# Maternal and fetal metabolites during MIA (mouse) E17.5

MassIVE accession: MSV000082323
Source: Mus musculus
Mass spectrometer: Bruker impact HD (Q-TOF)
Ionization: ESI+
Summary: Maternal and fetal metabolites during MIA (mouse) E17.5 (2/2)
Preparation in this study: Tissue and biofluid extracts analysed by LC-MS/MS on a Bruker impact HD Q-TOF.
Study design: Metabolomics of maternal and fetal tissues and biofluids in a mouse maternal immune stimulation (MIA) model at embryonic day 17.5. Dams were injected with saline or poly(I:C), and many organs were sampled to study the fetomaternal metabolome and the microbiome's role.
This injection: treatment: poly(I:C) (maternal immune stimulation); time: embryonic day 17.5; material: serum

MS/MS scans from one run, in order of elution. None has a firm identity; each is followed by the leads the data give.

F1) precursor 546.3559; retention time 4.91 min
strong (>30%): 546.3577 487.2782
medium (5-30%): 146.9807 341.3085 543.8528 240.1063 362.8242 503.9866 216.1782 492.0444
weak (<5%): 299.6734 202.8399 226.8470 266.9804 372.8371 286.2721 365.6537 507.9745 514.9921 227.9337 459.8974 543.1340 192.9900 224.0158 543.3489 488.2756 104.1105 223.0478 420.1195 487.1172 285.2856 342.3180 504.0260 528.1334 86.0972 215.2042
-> The ion is C26H54NNaO7P+. This ion alone may not settle the call.

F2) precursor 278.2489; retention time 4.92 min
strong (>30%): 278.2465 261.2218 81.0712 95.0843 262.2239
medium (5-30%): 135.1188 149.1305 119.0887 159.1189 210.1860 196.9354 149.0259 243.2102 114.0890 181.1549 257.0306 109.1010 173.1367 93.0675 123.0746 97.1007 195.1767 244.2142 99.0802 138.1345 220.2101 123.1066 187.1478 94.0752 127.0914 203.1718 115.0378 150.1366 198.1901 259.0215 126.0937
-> Best ion formula, uncertain: C18H32NO+.

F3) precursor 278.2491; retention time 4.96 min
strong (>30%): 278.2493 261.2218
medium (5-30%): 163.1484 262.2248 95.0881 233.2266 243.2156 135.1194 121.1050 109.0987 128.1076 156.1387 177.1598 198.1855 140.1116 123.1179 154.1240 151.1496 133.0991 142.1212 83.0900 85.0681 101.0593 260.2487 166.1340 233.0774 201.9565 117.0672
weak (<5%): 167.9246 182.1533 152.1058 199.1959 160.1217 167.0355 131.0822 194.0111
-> A weak lead: FA 18:3 amide, C18H31NO, [M+H]+.

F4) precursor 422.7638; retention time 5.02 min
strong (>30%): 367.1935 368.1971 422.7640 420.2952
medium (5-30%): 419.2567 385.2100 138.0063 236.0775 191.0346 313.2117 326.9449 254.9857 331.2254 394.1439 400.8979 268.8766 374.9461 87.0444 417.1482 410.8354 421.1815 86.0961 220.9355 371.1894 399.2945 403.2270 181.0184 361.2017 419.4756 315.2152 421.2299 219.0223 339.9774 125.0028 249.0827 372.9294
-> Small ions: 87.0444 C4H7O2+, 86.0961 C5H12N+. Formula: undetermined. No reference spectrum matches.

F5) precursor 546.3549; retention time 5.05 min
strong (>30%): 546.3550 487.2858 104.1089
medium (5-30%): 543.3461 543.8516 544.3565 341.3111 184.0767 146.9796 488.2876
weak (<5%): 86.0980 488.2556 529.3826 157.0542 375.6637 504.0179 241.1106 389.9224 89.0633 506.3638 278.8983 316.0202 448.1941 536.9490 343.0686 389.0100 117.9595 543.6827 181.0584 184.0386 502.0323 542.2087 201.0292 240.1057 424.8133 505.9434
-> The ion is C26H54NNaO7P+. A better scan would help confirm this. Much of the strong signal is not assigned to this ion.

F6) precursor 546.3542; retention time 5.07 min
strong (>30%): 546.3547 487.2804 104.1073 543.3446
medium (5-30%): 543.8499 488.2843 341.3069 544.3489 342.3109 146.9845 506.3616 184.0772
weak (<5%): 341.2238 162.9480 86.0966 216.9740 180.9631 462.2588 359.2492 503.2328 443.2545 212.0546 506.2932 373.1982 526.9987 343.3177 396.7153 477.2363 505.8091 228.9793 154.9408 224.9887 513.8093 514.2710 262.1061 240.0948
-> Probably LPC 18:0, C26H54NO7P, as [M+Na]+.
Annotated peaks: 86.0966 = C5H12N+; 104.1073 = C5H14NO+; 146.9845 = C4H4O4P+; 184.0772 = C12H10NO+; 341.2238 = C17H35NaO3P+; 341.3069 = C21H41O3+; 462.2588 = C20H42NNaO7P+ (C6H12 lost); 487.2804 = C23H45NaO7P+ (C3H9N lost); 546.3547 = C26H54NNaO7P+ precursor

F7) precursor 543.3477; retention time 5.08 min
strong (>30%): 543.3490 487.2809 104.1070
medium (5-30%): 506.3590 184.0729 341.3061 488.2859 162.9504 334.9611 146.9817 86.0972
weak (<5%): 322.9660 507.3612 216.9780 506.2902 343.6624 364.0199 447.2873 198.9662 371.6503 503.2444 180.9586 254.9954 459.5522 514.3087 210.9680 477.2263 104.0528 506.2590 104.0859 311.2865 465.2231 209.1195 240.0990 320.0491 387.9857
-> Small ions: 104.1070 C5H14NO+, 86.0972 C5H12N+. Formula: undetermined. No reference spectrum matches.

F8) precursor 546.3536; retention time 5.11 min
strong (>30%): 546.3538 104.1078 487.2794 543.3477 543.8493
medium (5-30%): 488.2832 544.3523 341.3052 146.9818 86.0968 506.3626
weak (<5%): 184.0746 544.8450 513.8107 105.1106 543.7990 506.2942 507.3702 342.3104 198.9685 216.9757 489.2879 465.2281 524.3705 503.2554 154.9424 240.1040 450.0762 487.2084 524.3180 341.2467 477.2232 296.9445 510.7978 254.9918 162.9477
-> Probably LPC 18:0, C26H54NO7P, as [M+Na]+.
Annotated peaks: 86.0968 = C5H12N+; 104.1078 = C5H14NO+; 146.9818 = C2H5NaO4P+; 341.3052 = C21H41O3+; 487.2794 = C23H45NaO7P+ (C3H9N lost); 506.3626 = C26H53NO6P+ (HNaO lost); 546.3538 = C26H54NNaO7P+ precursor

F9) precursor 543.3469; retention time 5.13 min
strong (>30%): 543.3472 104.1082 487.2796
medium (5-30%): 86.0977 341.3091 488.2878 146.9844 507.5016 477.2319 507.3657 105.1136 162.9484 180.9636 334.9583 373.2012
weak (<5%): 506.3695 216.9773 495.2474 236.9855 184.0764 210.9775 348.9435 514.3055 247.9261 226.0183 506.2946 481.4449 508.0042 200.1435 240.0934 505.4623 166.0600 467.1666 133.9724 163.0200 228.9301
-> Small ions: 104.1082 C5H14NO+, 86.0977 C5H12N+. Formula: undetermined. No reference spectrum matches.

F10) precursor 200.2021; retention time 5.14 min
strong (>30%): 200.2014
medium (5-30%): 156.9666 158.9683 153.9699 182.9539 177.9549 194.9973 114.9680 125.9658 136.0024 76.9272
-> Best ion formula, uncertain: C12H26NO+. A better scan would help confirm this.

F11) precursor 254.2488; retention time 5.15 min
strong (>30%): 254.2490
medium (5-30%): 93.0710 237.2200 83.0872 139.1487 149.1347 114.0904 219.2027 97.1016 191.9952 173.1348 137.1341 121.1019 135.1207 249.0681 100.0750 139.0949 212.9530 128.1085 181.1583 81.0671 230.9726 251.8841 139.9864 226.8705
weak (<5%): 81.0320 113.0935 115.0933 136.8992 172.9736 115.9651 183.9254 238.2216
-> The ion is C16H32NO+.

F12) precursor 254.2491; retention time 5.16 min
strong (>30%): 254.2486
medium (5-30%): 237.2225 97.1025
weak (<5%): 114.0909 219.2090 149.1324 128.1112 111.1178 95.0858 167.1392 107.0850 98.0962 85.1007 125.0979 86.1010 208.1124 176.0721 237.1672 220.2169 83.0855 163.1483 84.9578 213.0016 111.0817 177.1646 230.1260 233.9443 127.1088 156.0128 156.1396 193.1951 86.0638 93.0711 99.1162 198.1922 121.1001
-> Probably FA 16:1 amide, C16H31NO, as [M+H]+.
Annotated peaks: 83.0855 = C6H11+; 85.1007 = C6H13+; 93.0711 = C7H9+; 95.0858 = C7H11+; 97.1025 = C7H13+; 98.0962 = C6H12N+; 99.1162 = C7H15+; 107.0850 = C8H11+; 111.0817 = C7H11O+; 111.1178 = C8H15+; 114.0909 = C6H12NO+; 121.1001 = C9H13+; 156.1396 = C9H18NO+ (C7H14 lost); 177.1646 = C13H21+ (C3H11NO lost); 193.1951 = C14H25+ (C2H7NO lost); 219.2090 = C16H27+ (H2O + NH3 lost); 237.2225 = C16H29O+ (NH3 lost); 254.2486 = C16H32NO+ precursor

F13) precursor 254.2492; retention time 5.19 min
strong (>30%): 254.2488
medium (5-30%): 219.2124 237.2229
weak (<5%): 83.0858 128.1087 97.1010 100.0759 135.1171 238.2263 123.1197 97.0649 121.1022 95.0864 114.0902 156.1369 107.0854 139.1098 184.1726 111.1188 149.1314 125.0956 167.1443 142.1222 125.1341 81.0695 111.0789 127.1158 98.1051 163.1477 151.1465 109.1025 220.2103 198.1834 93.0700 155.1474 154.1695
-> C16H32NO+; most likely C16H31NO as [M+H]+. No structure assigned. Class: Fatty Acyls.
Annotated peaks: 81.0695 = C6H9+; 83.0858 = C6H11+; 93.0700 = C7H9+; 95.0864 = C7H11+; 97.0649 = C6H9O+; 97.1010 = C7H13+; 100.0759 = C5H10NO+; 107.0854 = C8H11+; 109.1025 = C8H13+; 114.0902 = C6H12NO+; 121.1022 = C9H13+; 125.0956 = C8H13O+; 135.1171 = C10H15+; 142.1222 = C8H16NO+; 156.1369 = C9H18NO+ (C7H14 lost); 167.1443 = C11H19O+ (C5H13N lost); 219.2124 = C16H27+ (H2O + NH3 lost); 237.2229 = C16H29O+ (NH3 lost); 254.2488 = C16H32NO+ precursor

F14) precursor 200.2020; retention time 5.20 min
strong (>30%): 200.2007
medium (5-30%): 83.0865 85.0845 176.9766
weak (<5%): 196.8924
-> Best ion formula, uncertain: C12H26NO+.

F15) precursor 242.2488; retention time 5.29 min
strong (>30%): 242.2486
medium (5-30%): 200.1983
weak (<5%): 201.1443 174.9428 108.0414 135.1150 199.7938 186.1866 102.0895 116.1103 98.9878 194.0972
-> C15H32NO+; most likely C15H31NO as [M+H]+. No structure assigned.

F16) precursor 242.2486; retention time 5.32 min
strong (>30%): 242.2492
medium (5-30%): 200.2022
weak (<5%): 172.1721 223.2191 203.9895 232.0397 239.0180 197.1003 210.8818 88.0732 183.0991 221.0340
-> C15H32NO+; most likely C15H31NO as [M+H]+. No structure assigned.
Structure candidates for C15H31NO [M+H]+, most likely first: N-propyldodecanamide, CCCCCCCCCCCC(=O)NCCC, p=12%; not listed, p=88%
Annotated peaks: 200.2022 = C12H26NO+ (C3H6 lost); 242.2492 = C15H32NO+ precursor
